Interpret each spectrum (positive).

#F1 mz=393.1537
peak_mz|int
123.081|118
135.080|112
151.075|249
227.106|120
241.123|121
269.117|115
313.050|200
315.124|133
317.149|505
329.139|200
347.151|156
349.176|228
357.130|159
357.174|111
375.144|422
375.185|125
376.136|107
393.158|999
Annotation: Precursor loses H2O to 375.144, CH2O2 + H2O to 329.139. Small ions: 151.075 C9H11O2+. Elutes at 4.7 min.

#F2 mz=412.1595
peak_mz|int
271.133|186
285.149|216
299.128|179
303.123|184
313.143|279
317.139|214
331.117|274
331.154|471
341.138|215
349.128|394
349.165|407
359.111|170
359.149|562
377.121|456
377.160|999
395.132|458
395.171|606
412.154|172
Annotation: Ion C19H26NO9+, likely [M+NH4]+ of C19H22O9; structure open. Elutes at 4.9 min.

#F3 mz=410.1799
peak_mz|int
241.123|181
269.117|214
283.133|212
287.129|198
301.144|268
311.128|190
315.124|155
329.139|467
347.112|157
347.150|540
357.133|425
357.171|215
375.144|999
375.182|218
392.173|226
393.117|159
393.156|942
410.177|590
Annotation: Precursor loses H2O + NH3 to 375.144. Elutes at 4.7 min.

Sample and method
Source given for the study: environmental samples
Instrument: Q Exactive
Preparation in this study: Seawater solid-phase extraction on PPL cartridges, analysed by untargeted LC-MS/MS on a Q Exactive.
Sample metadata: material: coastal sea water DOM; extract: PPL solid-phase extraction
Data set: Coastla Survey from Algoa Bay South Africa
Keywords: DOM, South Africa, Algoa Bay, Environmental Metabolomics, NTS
